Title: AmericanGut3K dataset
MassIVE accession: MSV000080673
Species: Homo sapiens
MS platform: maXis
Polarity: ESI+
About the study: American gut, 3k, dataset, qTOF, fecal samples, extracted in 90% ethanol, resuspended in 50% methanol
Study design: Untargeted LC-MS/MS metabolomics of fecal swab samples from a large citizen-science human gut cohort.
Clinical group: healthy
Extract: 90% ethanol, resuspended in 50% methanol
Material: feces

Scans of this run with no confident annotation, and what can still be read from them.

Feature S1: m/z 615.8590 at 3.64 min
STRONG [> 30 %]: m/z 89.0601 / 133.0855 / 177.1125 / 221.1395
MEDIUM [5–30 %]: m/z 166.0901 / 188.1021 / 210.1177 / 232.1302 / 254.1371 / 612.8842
Fragments with one fitting formula: 89.0601 C4H9O2+. Possible markers: 89.0601 (polyethylene glycol unit).

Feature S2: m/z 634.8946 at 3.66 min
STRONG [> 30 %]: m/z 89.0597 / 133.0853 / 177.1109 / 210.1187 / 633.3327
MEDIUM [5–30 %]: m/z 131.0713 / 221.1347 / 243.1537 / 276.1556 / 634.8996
Fragments with one fitting formula: 131.0713 C6H11O3+, 89.0597 C4H9O2+. Possible markers: 89.0597 (polyethylene glycol unit).

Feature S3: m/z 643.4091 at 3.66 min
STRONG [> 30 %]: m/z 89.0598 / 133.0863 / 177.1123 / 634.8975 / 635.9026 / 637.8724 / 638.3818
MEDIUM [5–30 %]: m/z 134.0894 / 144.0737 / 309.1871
Fragments with one fitting formula: 133.0863 C6H13O3+, 89.0598 C4H9O2+. Possible markers: 133.0863 (polyethylene glycol unit), 89.0598 (polyethylene glycol unit).

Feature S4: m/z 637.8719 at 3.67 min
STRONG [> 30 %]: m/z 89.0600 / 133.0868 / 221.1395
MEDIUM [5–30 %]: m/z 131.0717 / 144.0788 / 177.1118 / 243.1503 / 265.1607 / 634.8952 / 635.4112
Fragments with one fitting formula: 133.0868 C6H13O3+, 89.0600 C4H9O2+. Possible markers: 133.0868 (polyethylene glycol unit), 89.0600 (polyethylene glycol unit).

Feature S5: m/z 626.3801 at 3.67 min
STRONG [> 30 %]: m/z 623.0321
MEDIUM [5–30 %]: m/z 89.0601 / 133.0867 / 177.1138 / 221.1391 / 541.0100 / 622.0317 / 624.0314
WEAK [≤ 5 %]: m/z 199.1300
Fragments with one fitting formula: 133.0867 C6H13O3+, 89.0601 C4H9O2+.

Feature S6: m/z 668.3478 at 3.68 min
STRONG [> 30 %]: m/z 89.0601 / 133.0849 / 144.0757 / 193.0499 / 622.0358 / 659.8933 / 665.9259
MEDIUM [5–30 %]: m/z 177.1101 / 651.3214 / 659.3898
Likely formula C30H50O15 ([M+NH4]+, ion C30H54NO15+).

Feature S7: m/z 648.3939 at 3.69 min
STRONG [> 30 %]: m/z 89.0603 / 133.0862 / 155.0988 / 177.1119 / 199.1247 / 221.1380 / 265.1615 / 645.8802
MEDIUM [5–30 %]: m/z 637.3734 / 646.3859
Best ion formula, uncertain: C32H58NO12+. This scan alone may not settle the call. (p = 0.78).
Annotated peaks: 221.1380 = C10H21O5+; 177.1119 = C8H17O4+; 133.0862 = C6H13O3+; 89.0603 = C4H9O2+

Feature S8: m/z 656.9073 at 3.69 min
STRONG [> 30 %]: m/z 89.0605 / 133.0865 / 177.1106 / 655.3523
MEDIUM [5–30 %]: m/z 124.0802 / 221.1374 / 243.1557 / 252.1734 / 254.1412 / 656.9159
Fragments with one fitting formula: 133.0865 C6H13O3+, 89.0605 C4H9O2+. Possible markers: 133.0865 (polyethylene glycol unit), 89.0605 (polyethylene glycol unit).

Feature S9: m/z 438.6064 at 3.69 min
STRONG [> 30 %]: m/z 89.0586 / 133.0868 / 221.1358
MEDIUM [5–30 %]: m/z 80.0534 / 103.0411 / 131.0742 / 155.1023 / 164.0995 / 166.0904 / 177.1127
Fragments with one fitting formula: 133.0868 C6H13O3+. Possible markers: 133.0868 (polyethylene glycol unit).

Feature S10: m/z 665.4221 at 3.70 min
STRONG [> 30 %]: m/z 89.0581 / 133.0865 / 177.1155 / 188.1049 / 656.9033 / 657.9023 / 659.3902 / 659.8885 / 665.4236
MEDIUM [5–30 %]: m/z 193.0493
Best ion formula, uncertain: C32H66KO11+. This scan alone may not settle the call. Some main peaks are unassigned, so the spectrum may be mixed.

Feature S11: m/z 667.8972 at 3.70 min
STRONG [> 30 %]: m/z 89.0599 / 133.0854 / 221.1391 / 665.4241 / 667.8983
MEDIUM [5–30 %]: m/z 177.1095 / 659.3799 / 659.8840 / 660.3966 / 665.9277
Fragments with one fitting formula: 89.0599 C4H9O2+. Possible markers: 89.0599 (polyethylene glycol unit).

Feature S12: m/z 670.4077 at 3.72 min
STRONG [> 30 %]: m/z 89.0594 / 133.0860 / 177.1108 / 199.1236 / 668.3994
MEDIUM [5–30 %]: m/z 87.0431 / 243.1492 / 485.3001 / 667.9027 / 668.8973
Fragments with one fitting formula: 89.0594 C4H9O2+, 87.0431 C4H7O2+. Possible markers: 89.0594 (polyethylene glycol unit).

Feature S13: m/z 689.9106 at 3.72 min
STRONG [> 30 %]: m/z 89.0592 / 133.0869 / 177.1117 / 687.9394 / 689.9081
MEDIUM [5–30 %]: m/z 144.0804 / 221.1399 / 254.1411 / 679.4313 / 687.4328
Fragments with one fitting formula: 144.0804 C10H10N+, 133.0869 C6H13O3+, 89.0592 C4H9O2+. Possible markers: 133.0869 (polyethylene glycol unit), 89.0592 (polyethylene glycol unit).

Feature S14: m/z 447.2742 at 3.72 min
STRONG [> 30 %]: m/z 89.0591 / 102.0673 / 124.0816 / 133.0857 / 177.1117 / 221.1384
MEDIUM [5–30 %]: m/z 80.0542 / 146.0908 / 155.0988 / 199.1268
Best ion formula, uncertain: C26H39O6+. This ion alone may not settle the call. (p = 0.75)

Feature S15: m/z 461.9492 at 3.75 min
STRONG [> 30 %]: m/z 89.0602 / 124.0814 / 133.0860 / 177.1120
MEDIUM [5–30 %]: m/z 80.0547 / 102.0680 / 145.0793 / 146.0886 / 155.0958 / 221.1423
Fragments with one fitting formula: 89.0602 C4H9O2+. Possible markers: 89.0602 (polyethylene glycol unit).
